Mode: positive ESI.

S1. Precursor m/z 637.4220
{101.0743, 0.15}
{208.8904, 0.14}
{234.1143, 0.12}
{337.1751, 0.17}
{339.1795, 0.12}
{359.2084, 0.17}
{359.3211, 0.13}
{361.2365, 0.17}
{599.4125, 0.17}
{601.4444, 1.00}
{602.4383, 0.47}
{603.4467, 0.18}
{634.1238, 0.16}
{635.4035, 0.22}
Mass differences fit HCl to 601.4444. No confident formula. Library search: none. It comes off at 6.1 min.

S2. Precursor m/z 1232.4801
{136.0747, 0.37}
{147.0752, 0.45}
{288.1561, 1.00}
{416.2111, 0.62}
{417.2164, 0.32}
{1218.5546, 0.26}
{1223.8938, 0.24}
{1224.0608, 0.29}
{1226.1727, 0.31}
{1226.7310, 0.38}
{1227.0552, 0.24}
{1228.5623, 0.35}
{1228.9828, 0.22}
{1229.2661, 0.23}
Fragments with one fitting formula: 147.0752 C5H11N2O3+. No confident formula. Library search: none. It comes off at 3.8 min.

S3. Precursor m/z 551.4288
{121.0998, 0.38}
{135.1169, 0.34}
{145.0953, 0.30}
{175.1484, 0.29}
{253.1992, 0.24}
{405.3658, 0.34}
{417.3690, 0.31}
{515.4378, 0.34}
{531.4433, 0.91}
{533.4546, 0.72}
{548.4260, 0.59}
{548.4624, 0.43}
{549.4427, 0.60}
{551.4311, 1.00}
Fragments with one fitting formula: 145.0953 C6H13N2O2+, 135.1169 C10H15+. No confident formula. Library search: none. It comes off at 5.9 min.

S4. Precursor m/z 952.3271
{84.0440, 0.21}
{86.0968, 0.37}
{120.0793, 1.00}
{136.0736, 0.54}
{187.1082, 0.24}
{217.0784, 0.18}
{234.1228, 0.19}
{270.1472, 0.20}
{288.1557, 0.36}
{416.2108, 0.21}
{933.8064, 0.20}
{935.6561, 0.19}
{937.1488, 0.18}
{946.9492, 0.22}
Fragments with one fitting formula: 86.0968 C5H12N+, 84.0440 C4H6NO+. No confident formula. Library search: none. It comes off at 3.8 min.

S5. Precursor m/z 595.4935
{97.1000, 0.16} (C7H13+)
{123.1145, 0.25}
{155.1053, 0.22} (C9H15O2+)
{245.2267, 0.15} (C18H29+)
{263.2413, 0.16}
{279.2320, 1.00} (C18H31O2+)
{281.2478, 0.51} (C18H33O2+)
{299.2559, 0.16} (C18H35O3+)
{309.3272, 0.18}
{310.3129, 0.25}
{317.2061, 0.25}
{343.2167, 0.19}
{531.4788, 0.19} (C35H63O3+ (CH2O2 + H2O lost))
{593.5934, 0.32}
Ion formula probably C36H67O6+. This spectrum alone may not be enough to confirm it. It comes off at 6.2 min.

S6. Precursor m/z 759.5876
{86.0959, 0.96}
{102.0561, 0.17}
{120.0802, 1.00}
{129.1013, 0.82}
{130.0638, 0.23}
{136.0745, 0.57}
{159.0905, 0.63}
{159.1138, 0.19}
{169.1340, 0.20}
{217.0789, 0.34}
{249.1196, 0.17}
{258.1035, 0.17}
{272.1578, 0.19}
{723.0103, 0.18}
Fragments with one fitting formula: 169.1340 C9H17N2O+, 159.0905 C10H11N2+, 120.0802 C8H10N+, 86.0959 C5H12N+. No confident formula. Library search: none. It comes off at 3.6 min.

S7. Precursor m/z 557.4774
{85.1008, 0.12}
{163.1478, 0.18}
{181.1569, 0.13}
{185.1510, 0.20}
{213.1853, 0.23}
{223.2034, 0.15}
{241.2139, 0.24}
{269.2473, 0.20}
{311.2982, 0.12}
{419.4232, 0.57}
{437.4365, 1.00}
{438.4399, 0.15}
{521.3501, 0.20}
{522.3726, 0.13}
Fragments with one fitting formula: 163.1478 C12H19+, 85.1008 C6H13+. Formula candidates: C33H65O6+ 0.44. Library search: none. It comes off at 6.2 min.

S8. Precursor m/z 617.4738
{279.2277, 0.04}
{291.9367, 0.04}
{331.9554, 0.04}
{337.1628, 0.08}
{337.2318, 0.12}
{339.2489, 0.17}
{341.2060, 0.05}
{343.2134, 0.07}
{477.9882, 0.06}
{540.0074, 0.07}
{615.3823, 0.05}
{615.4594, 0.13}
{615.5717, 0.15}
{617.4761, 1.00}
Ion formula probably C38H65O6+. Another ion of the same compound would help confirm this. It comes off at 6.2 min.

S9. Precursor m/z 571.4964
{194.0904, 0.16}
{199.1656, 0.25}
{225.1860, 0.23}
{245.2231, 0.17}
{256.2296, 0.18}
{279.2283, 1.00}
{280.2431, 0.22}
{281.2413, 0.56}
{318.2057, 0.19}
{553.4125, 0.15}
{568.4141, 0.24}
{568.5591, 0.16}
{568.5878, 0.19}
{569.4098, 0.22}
No confident formula. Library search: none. It comes off at 6.2 min.

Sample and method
Species: Homo sapiens
MS platform: maXis
Study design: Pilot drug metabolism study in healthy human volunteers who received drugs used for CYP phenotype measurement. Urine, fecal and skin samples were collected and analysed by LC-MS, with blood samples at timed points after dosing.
Title: DrugMetabolism
Repository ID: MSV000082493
